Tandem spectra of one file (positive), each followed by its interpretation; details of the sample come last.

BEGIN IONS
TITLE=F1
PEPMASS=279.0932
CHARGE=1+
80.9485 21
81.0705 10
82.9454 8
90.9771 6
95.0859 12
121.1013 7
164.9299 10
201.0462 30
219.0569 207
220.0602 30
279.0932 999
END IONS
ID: Ion formula probably C18H16OP+. Observed at 4.2 min.

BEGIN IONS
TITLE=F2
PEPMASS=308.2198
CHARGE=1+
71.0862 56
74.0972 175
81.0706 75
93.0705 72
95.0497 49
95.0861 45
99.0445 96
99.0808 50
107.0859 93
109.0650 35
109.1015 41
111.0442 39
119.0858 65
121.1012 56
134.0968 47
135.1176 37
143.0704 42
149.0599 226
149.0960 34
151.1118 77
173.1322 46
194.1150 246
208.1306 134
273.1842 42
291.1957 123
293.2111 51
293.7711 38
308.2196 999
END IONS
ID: Ion formula probably C16H31NNaO3+. A better scan would help confirm this. Estimated probability 0.83. Observed at 4.1 min.
Structure candidates for C16H31NO3 [M+Na]+, most likely first: Gly-C14:0, CCCCCCCCCCCCCC(=O)NCC(=O)O, p=13%; other, p=87%
Assigned peaks: 71.0862: C5H11+; 74.0972: C4H12N+; 81.0706: C6H9+; 93.0705: C7H9+; 95.0497: C6H7O+; 95.0861: C7H11+; 99.0445: C5H7O2+; 99.0808: C6H11O+; 107.0859: C8H11+; 109.0650: C7H9O+; 109.1015: C8H13+; 111.0442: C6H7O2+; 119.0858: C9H11+; 121.1012: C9H13+; 134.0968: C9H12N+; 135.1176: C10H15+; 143.0704: C7H11O3+; 149.0960: C10H13O+; 151.1118: C10H15O+; 173.1322: C13H17+; 194.1150: C9H17NNaO2+; 208.1306: C10H19NNaO2+; 308.2196: C16H31NNaO3+ precursor

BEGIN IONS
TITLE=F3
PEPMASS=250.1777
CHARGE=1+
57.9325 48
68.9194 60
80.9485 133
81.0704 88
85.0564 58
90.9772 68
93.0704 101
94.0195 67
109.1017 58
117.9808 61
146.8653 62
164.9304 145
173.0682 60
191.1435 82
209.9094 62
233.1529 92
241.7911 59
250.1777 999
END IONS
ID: The ion is C13H25NNaO2+. This ion alone may not settle the call. Observed at 4.2 min.

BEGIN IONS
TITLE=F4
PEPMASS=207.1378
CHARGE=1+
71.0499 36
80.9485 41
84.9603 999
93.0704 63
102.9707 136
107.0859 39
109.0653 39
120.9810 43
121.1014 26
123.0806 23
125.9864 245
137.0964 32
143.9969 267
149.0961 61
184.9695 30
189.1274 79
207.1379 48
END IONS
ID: Ion formula probably C13H19O2+. A better scan would help confirm this. Much of the strong signal is not assigned to this ion. Observed at 4.2 min.

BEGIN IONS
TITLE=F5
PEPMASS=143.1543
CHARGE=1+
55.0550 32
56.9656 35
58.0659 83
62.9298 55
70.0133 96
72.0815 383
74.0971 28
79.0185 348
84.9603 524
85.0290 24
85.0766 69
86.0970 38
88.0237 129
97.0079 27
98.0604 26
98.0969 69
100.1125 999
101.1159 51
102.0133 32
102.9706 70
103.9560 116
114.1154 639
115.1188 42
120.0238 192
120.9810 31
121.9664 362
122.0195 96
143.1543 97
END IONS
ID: C8H19N2+; most likely C8H18N2 as [M+H]+. No structure assigned. Estimated probability 0.73. Observed at 4.1 min.
Assigned peaks: 58.0659: C3H8N+ (C5H11N lost); 72.0815: C4H10N+ (C4H9N lost); 85.0766: C4H9N2+ (C4H10 lost); 98.0969: C6H12N+ (C2H7N lost); 100.1125: C6H14N+ (C2H5N lost); 143.1543: C8H19N2+ precursor

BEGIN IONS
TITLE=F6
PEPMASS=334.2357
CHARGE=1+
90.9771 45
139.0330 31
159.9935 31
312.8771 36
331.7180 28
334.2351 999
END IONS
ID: Ion formula probably C18H33NNaO3+. A better scan would help confirm this. Observed at 4.2 min.

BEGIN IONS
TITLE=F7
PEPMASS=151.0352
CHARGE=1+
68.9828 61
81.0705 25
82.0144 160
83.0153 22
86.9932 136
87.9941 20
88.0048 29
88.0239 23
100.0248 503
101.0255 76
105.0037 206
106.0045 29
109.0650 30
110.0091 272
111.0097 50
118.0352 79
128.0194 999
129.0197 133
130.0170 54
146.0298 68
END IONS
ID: Probably not a sample metabolite as such: magnesium adduct ion, MgC5H7N2O2+. Estimated probability 0.79. Observed at 4.1 min.

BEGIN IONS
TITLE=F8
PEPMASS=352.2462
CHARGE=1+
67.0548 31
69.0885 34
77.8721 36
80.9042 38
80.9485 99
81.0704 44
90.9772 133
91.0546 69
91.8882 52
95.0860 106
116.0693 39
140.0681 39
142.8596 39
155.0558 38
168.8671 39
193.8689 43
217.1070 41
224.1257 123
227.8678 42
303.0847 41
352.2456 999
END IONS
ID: The ion is C18H35NNaO4+. This ion alone may not settle the call. Observed at 4.0 min.

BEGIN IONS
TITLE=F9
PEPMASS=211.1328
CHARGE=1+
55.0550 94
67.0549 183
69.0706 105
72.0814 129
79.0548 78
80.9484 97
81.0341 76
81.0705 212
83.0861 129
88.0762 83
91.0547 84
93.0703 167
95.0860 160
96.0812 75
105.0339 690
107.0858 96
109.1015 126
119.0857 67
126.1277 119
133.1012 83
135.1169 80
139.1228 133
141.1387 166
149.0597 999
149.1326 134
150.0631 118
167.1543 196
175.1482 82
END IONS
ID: C12H19O3+; most likely C12H18O3 as [M+H]+. No structure assigned. Estimated probability 0.82. Observed at 4.1 min.
Assigned peaks: 55.0550: C4H7+; 67.0549: C5H7+; 69.0706: C5H9+; 79.0548: C6H7+; 81.0341: C5H5O+; 81.0705: C6H9+; 83.0861: C6H11+; 91.0547: C7H7+; 93.0703: C7H9+; 95.0860: C7H11+; 105.0339: C7H5O+; 107.0858: C8H11+; 109.1015: C8H13+; 119.0857: C9H11+ (C3H8O3 lost); 133.1012: C10H13+ (C2H6O3 lost); 135.1169: C10H15+ (C2H4O3 lost); 149.0597: C9H9O2+ (C3H10O lost); 149.1326: C11H17+ (CH2O3 lost)

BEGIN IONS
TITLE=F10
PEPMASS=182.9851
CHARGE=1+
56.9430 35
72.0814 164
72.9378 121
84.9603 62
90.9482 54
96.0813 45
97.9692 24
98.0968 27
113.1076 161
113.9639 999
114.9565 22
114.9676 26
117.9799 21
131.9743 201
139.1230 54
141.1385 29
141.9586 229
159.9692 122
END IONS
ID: Likely inorganic or metal-containing ion. Estimated probability 0.80. Observed at 4.1 min.

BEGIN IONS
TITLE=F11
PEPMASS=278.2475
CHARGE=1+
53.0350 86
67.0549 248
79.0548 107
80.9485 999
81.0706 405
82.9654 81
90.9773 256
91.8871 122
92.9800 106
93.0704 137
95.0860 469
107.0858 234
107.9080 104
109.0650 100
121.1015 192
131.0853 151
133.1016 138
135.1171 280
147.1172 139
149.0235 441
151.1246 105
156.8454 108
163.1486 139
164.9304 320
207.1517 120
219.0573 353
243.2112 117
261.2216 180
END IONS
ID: Ion formula probably C18H32NO+. Estimated probability 0.64. Observed at 4.1 min.
Assigned peaks: 67.0549: C5H7+; 79.0548: C6H7+; 81.0706: C6H9+; 93.0704: C7H9+; 95.0860: C7H11+; 107.0858: C8H11+; 109.0650: C7H9O+; 121.1015: C9H13+; 131.0853: C10H11+; 133.1016: C10H13+; 135.1171: C10H15+; 147.1172: C11H15+; 163.1486: C12H19+; 243.2112: C18H27+ (H2O + NH3 lost); 261.2216: C18H29O+ (NH3 lost)

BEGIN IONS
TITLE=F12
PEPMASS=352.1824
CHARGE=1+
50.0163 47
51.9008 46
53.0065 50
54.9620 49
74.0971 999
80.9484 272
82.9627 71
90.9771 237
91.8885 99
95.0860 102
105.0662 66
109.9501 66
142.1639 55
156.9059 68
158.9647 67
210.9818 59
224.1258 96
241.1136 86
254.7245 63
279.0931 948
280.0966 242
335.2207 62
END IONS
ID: Low-mass fragments fit 105.0662 C3H9N2O2+, 95.0860 C7H11+, 74.0971 C4H12N+. Observed at 4.2 min.

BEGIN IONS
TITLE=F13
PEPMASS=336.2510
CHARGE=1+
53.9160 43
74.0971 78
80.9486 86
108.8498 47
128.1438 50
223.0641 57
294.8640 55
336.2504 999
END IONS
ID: The ion is C18H35NNaO3+. This ion alone may not settle the call. Observed at 4.0 min.

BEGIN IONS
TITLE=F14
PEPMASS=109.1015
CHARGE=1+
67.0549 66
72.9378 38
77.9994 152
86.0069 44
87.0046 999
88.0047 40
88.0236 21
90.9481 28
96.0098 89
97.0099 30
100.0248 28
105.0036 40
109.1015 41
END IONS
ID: The ion is C8H13+. May be an in-source fragment. Much of the strong signal is not assigned to this ion. Observed at 4.0 min.

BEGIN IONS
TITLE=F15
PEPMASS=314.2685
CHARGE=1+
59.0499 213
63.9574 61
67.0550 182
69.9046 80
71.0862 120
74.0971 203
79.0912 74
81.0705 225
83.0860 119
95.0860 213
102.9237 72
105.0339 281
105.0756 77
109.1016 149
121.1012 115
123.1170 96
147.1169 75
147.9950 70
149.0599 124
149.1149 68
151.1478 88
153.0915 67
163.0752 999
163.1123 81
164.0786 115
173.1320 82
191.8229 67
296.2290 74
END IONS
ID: The ion is C18H36NO3+. Estimated probability 0.96. Observed at 4.2 min.
Assigned peaks: 59.0499: C3H7O+; 67.0550: C5H7+; 71.0862: C5H11+; 81.0705: C6H9+; 83.0860: C6H11+; 95.0860: C7H11+; 105.0339: C7H5O+; 109.1016: C8H13+; 121.1012: C9H13+; 123.1170: C9H15+; 147.1169: C11H15+; 151.1478: C11H19+; 153.0915: C9H13O2+; 163.1123: C11H15O+

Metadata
Species: Homo sapiens
MS platform: Q Exactive
Study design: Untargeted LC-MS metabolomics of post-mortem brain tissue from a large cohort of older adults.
Material: brain tissue
Dataset: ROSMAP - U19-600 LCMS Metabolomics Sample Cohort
Tags: brain
